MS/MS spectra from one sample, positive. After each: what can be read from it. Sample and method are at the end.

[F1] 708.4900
89.060|412 [C4H9O2+] / 121.065|177 [C8H9O+] / 133.086|869 [C6H13O3+] / 147.081|162 [C10H11O+] / 165.092|254 [C10H13O2+] / 175.097|95 [C8H15O4+] / 177.113|464 [C8H17O4+] / 209.118|105 [C12H17O3+] / 221.139|108 [C10H21O5+] / 233.191|623 [C16H25O+] / 234.194|133 / 259.206|101 [C18H27O+] / 277.217|999 [C18H29O2+] / 278.220|209 / 321.243|161 [C20H33O3+] / 691.463|318 [C36H67O12+ loss of NH3] / 692.465|141 / 708.489|550 [C36H70NO12+ (precursor)]
Annotation: C36H70NO12+; most likely C36H66O12 as [M+NH4]+. No structure assigned. (p = 0.87). Retention 396 s.
Ranked candidates for C36H66O12 [M+NH4]+: 0.44 Octoxynol-11, CC(C)(C)CC(C)(C)c1ccc(OCCOCCOCCOCCOCCOCCOCCOCCOCCOCCOCCO)cc1; 0.20 CCCCCCCCc1ccc(OCCOCCOCCOCCOCCOCCOCCOCCOCCOCCOCCO)cc1; 0.36 not listed

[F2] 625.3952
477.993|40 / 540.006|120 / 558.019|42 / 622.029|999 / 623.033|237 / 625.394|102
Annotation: Ion formula probably C34H57O10+. This spectrum alone may not be enough to confirm it. Some main peaks are unassigned, so the spectrum may be mixed. Retention 368 s.

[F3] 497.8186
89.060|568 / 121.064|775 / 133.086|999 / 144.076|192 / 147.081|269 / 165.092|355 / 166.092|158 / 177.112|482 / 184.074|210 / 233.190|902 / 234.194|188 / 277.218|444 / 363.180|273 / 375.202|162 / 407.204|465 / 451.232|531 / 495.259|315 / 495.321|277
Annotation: Fragments with one fitting formula: 144.076 C5H10N3O2+, 89.060 C4H9O2+. Commonly read as 89.060 (polyethylene glycol unit), though other structures fit. No formula scored well. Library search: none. Retention 394 s.

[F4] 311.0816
92.049|198 [C6H6N+ (piece *c1ccc(N)cc1)] / 108.045|382 [C6H6NO+] / 141.054|42 / 154.061|97 [C6H8N3O2+ (piece *Nc1cc(OC)nc(OC)n1)] / 155.068|69 / 156.011|382 [C6H6NO2S+ (piece *S(=O)(=O)c1ccc(N)cc1)] / 156.077|999 [C6H10N3O2+ (piece *Nc1cc(OC)nc(OC)n1)] / 157.080|61 / 173.059|68 / 218.022|107 [C6H8N3O4S+ (piece *S(=O)(=O)Nc1cc(OC)nc(OC)n1)] / 230.080|59 / 245.103|101 [C12H13N4O2+ loss of H2O2S] / 311.080|121 [C12H15N4O4S+ (precursor)]
Annotation: Likely Sulfadimethoxine, COc1cc(NS(=O)(=O)c2ccc(N)cc2)nc(OC)n1 (C12H14N4O4S, [M+H]+). Class: Benzene and substituted derivatives. (p = 0.79). Retention 231 s.
Ranked candidates for C12H14N4O4S [M+H]+: 0.79 Sulfadimethoxine, COc1cc(NS(=O)(=O)c2ccc(N)cc2)nc(OC)n1; 0.09 sulphamoprine, COc1cc(OC)nc(NS(=O)(=O)c2ccc(N)cc2)n1; 0.05 Sulfadoxine, COc1ncnc(NS(=O)(=O)c2ccc(N)cc2)c1OC; 0.07 not listed

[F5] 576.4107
89.060|535 [C4H9O2+] / 121.065|438 [C8H9O+] / 133.086|870 [C6H13O3+] / 147.081|234 [C10H11O+] / 149.096|76 [C10H13O+] / 165.091|517 [C10H13O2+] / 177.113|379 [C8H17O4+] / 209.118|182 [C12H17O3+] / 221.138|88 [C10H21O5+] / 233.190|839 [C16H25O+] / 234.194|187 / 277.216|999 [C18H29O2+] / 278.220|234 / 321.242|105 / 447.258|219 [C22H39O9+ loss of C8H19N] / 559.384|299 [C30H55O9+ loss of NH3] / 560.385|108 / 576.411|107 [C30H58NO9+ (precursor)]
Annotation: [M+NH4]+ of C30H54O9; best candidate, uncertain: Anapoe-X-114, CC(C)(C)CC(C)(C)c1ccc(OCCOCCOCCOCCOCCOCCOCCOCCO)cc1. (p = 0.51). Retention 402 s.
Ranked candidates for C30H54O9 [M+NH4]+: 0.51 Anapoe-X-114, CC(C)(C)CC(C)(C)c1ccc(OCCOCCOCCOCCOCCOCCOCCOCCO)cc1; 0.11 CCCCCCCCc1ccc(OCCOCCOCCOCCOCCOCCOCCOCCO)cc1; 0.38 not listed

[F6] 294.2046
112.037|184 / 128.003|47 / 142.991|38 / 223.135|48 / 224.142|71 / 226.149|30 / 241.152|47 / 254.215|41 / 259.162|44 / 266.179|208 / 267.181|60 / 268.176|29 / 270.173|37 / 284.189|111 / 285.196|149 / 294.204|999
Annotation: Ion formula probably C15H29NNaO3+. Retention 376 s.

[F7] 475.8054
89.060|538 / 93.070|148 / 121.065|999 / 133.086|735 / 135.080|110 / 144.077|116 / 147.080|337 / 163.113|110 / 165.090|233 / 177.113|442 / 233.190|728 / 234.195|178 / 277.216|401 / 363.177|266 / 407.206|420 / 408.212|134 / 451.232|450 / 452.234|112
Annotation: Fragments with one fitting formula: 163.113 C11H15O+, 93.070 C7H9+, 89.060 C4H9O2+. Commonly read as 89.060 (polyethylene glycol unit), though other structures fit. No formula scored well. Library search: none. Retention 394 s.

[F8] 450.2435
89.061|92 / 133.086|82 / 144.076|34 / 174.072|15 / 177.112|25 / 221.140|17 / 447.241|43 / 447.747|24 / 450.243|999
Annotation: Fragments with one fitting formula: 144.076 C5H10N3O2+, 89.061 C4H9O2+. Commonly read as 89.061 (polyethylene glycol unit), though other structures fit. No formula scored well. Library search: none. Retention 227 s.

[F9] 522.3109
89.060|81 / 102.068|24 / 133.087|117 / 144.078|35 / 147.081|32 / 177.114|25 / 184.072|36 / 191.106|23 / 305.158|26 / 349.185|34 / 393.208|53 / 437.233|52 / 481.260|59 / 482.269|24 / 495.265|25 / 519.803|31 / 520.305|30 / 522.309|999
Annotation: Fragments with one fitting formula: 89.060 C4H9O2+. Commonly read as 89.060 (polyethylene glycol unit), though other structures fit. No formula scored well. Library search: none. Retention 373 s.

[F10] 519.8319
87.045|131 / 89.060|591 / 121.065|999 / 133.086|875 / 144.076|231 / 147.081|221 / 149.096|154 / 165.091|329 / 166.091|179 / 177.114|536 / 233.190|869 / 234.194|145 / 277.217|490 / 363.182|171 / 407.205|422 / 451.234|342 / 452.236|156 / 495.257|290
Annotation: Fragments with one fitting formula: 89.060 C4H9O2+, 87.045 C4H7O2+. Commonly read as 89.060 (polyethylene glycol unit), though other structures fit. No formula scored well. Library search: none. Retention 395 s.

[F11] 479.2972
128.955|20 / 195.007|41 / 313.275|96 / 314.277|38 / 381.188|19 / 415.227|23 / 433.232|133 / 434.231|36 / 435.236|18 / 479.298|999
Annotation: The ion is C25H44NaO7+. Another ion of the same compound would help confirm this. Retention 384 s.

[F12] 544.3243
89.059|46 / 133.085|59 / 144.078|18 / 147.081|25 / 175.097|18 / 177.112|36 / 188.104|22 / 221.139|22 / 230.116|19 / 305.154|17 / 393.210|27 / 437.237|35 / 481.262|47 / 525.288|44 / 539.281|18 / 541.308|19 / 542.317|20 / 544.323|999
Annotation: Fragments with one fitting formula: 89.059 C4H9O2+. Commonly read as 89.059 (polyethylene glycol unit), though other structures fit. Tentative formulas, best first: C31H46NO7+ (76% of fragment height). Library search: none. Retention 373 s.

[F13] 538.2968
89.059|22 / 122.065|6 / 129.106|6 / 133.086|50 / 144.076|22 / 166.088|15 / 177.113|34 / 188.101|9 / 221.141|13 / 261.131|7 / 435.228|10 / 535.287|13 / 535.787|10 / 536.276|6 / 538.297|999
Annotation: Fragments with one fitting formula: 144.076 C5H10N3O2+, 89.059 C4H9O2+. Commonly read as 89.059 (polyethylene glycol unit), though other structures fit. No formula scored well. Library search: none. Retention 239 s.

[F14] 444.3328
89.060|453 / 121.065|999 [C8H9O+] / 128.955|289 / 163.111|308 [C11H15O+] / 165.091|819 [C10H13O2+] / 177.120|299 / 233.190|546 [C16H25O+] / 277.210|430 / 315.180|636 [C16H27O6+ loss of C8H19N]
Annotation: [M+NH4]+ of C24H42O6; best candidate, uncertain: CC(C)(C)CC(C)(C)c1ccc(OCCOCCOCCOCCOCCO)cc1. (p = 0.60). Retention 406 s.
Ranked candidates for C24H42O6 [M+NH4]+: 0.60 CC(C)(C)CC(C)(C)c1ccc(OCCOCCOCCOCCOCCO)cc1; 0.40 not listed

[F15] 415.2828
121.101|35 [C9H13+] / 135.116|39 / 215.178|40 / 357.279|54 / 413.269|105 / 415.282|999 [C24H40NaO4+ (precursor)]
Annotation: Ion formula probably C24H40NaO4+. Class: Steroids and steroid derivatives. (p = 0.54). Retention 357 s.
Ranked candidates for C24H40O4 [M+Na]+: 0.32 Deoxycholic acid, CC(CCC(=O)O)C1CCC2C3CCC4CC(O)CCC4(C)C3CC(O)C12C; 0.68 not listed

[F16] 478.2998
380.333|999 [C27H42N+ loss of H2O4S] / 381.336|364 / 382.343|69 / 398.342|394 [C27H44NO+ loss of SO3] / 399.344|71 / 478.302|330 [C27H44NO4S+ (precursor)]
Annotation: Ion formula probably C27H44NO4S+. Class: Steroids and steroid derivatives. (p = 0.63). Retention 267 s.

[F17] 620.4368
89.060|414 [C4H9O2+] / 121.065|251 [C8H9O+] / 133.086|751 [C6H13O3+] / 147.081|198 [C10H11O+] / 165.091|331 [C10H13O2+] / 177.113|339 [C8H17O4+] / 209.117|175 [C12H17O3+] / 233.190|780 [C16H25O+] / 277.216|999 [C18H29O2+] / 278.220|197 / 321.242|146 [C20H33O3+] / 393.972|133 / 475.995|145 / 477.991|194 / 540.006|613 / 558.016|209 / 603.412|281 [C32H59O10+ loss of NH3] / 620.436|238 [C32H62NO10+ (precursor)]
Annotation: [M+NH4]+ of C32H58O10; best candidate, uncertain: Igepal CA, CC(C)(C)CC(C)(C)c1ccc(OCCOCCOCCOCCOCCOCCOCCOCCOCCO)cc1. Class: Benzene and substituted derivatives. (p = 0.51). Retention 402 s.
Ranked candidates for C32H58O10 [M+NH4]+: 0.51 Igepal CA, CC(C)(C)CC(C)(C)c1ccc(OCCOCCOCCOCCOCCOCCOCCOCCOCCO)cc1; 0.13 CCCCCCCCc1ccc(OCCOCCOCCOCCOCCOCCOCCOCCOCCO)cc1; 0.04 CC(C)CCCCCc1ccc(OCCOCCOCCOCCOCCOCCOCCOCCOCCO)cc1; 0.32 not listed

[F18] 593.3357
343.166|579 [C19H23N2O4+] / 344.173|999 / 345.177|222 / 468.249|200 [C26H34N3O5+ loss of C7H11NO] / 469.256|201 [C28H37O6+ loss of C5H8N4] / 593.333|369 [C33H45N4O6+ (precursor)]
Annotation: C33H45N4O6+; most likely C33H44N4O6 as [M+H]+. No structure assigned. Class: Tetrapyrroles and derivatives. (p = 0.74). Retention 247 s.
Ranked candidates for C33H44N4O6 [M+H]+: 0.16 CCC1=C(C)C(Cc2[nH]c(C=C3N=C(CC4NC(=O)C(C)C4CC)C(C)=C3CCC(=O)O)c(CCC(=O)O)c2C)NC1=O (in silico); 0.84 not listed

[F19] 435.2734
156.076|23 / 199.095|23 / 316.184|147 / 317.193|20 [C14H30NaO6+ loss of C9H10] / 321.145|26 / 378.149|32 / 396.166|24 / 433.257|32 / 435.273|999 [C23H40NaO6+ (precursor)]
Annotation: C23H40NaO6+; most likely C23H40O6 as [M+Na]+. No structure assigned. Another ion of the same compound would help confirm this. (p = 0.89). Retention 382 s.

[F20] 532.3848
89.060|398 / 121.065|515 [C8H9O+] / 133.086|797 / 147.081|275 [C10H11O+] / 149.096|82 [C10H13O+] / 165.091|552 [C10H13O2+] / 177.112|318 / 209.117|235 [C12H17O3+] / 221.138|72 / 233.190|915 [C16H25O+ (piece *CCOc1ccc(C(C)(C)CC(C)(C)C)cc1)] / 234.194|186 / 277.217|999 [C18H29O2+ (piece *CCOCCOc1ccc(C(C)(C)CC(C)(C)C)cc1)] / 278.220|193 / 321.242|118 / 403.233|407 [C20H35O8+ (piece *c1ccc(OCCOCCOCCOCCOCCOCCOCCO)cc1)] / 404.238|81 / 515.357|263 [C28H51O8+ loss of NH3] / 516.361|81
Annotation: Likely CC(C)(C)CC(C)(C)c1ccc(OCCOCCOCCOCCOCCOCCOCCO)cc1 (C28H50O8, [M+NH4]+). Class: Benzene and substituted derivatives. (p = 0.76). Retention 400 s.
Ranked candidates for C28H50O8 [M+NH4]+: 0.76 CC(C)(C)CC(C)(C)c1ccc(OCCOCCOCCOCCOCCOCCOCCO)cc1; 0.24 not listed

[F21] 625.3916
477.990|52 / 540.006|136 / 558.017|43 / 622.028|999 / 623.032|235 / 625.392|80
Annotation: The ion is C32H58NaO10+. Another ion of the same compound would help confirm this. Some main peaks are unassigned, so the spectrum may be mixed. Retention 408 s.

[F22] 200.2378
114.128|23 [C7H16N+ loss of C6H14] / 116.143|275 [C7H18N+ loss of C6H12] / 200.237|999 [C13H30N+ (precursor)]
Annotation: The ion is C13H30N+. Class: Organonitrogen compounds. (p = 1.00). Retention 276 s.

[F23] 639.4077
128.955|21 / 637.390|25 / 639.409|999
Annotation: The ion is C33H60NaO10+. Another ion of the same compound would help confirm this. Retention 415 s.

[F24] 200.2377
114.127|50 [C7H16N+ loss of C6H14] / 116.143|151 [C7H18N+ loss of C6H12] / 200.238|999 [C13H30N+ (precursor)]
Annotation: The ion is C13H30N+. Class: Organonitrogen compounds. (p = 1.00). Retention 275 s.

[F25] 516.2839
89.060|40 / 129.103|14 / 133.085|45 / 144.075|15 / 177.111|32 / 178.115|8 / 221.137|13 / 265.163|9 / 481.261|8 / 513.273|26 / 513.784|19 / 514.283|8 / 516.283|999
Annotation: Fragments with one fitting formula: 129.103 C6H13N2O+, 89.060 C4H9O2+. Commonly read as 89.060 (polyethylene glycol unit), though other structures fit. No formula scored well. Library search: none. Retention 237 s.

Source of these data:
Sample origin: Homo sapiens
MS platform: maXis
Preparation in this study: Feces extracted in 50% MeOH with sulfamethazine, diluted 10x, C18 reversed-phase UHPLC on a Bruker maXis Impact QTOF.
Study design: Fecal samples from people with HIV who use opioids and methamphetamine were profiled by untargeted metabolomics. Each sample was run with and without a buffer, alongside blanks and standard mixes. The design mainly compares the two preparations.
Method: C18 RP-UHPLC, Bruker maXis Impact
Treatment: with buffer
Clinical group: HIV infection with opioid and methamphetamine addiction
Extract: 50% methanol
Material: feces
Data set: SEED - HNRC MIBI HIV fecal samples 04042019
Keywords: CMI, SEED, HIV, fecal, Human
MassIVE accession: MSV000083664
